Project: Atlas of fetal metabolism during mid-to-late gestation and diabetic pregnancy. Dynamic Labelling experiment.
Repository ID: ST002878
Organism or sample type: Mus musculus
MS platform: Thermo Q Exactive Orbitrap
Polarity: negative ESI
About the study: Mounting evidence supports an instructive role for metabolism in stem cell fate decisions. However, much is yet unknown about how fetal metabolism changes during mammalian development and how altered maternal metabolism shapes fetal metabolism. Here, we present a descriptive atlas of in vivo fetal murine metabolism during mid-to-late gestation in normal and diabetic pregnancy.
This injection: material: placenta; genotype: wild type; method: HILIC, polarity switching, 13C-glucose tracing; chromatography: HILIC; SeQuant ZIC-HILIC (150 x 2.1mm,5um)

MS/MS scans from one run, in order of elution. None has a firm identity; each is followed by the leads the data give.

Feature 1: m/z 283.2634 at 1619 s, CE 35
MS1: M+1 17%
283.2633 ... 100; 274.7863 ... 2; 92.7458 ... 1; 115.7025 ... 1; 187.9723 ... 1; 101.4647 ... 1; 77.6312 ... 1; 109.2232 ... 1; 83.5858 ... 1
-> Ion formula probably C18H35O2-. This scan alone may not settle the call.

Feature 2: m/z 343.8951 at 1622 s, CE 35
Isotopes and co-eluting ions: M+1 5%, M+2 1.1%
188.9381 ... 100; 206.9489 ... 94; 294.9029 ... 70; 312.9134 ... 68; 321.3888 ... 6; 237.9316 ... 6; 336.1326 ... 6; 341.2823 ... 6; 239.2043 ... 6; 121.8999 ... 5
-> Reads as inorganic or metal-containing ion. (p = 0.80)

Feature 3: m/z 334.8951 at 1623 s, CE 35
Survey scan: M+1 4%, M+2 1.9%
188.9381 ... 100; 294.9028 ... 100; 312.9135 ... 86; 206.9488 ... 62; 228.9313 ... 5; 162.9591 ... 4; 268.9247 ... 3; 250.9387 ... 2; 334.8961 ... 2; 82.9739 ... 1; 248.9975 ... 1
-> Reads as inorganic or metal-containing ion. (p = 0.80)

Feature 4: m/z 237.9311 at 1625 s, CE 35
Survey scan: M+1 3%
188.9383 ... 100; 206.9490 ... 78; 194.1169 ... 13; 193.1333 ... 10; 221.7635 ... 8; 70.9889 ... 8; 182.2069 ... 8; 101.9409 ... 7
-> Reads as inorganic or metal-containing ion. (p = 0.80)

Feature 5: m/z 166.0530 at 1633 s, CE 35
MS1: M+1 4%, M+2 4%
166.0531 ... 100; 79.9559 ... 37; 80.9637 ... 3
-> Reads as inorganic or metal-containing ion. This scan alone may not settle the call. (p = 0.78)

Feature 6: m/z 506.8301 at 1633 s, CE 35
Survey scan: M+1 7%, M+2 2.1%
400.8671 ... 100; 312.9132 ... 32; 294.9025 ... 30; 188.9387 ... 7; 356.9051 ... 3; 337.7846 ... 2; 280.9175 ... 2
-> Reads as inorganic or metal-containing ion. (p = 0.80)

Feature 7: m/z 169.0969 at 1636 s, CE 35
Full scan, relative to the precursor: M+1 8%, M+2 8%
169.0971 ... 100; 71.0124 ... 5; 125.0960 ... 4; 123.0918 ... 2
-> Ion formula C8H13N2O2-; adduct and structure open. This scan alone may not settle the call.

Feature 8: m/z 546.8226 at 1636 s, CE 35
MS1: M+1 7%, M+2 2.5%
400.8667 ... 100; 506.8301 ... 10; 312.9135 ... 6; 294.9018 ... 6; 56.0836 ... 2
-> Reads as inorganic or metal-containing ion. (p = 0.80)
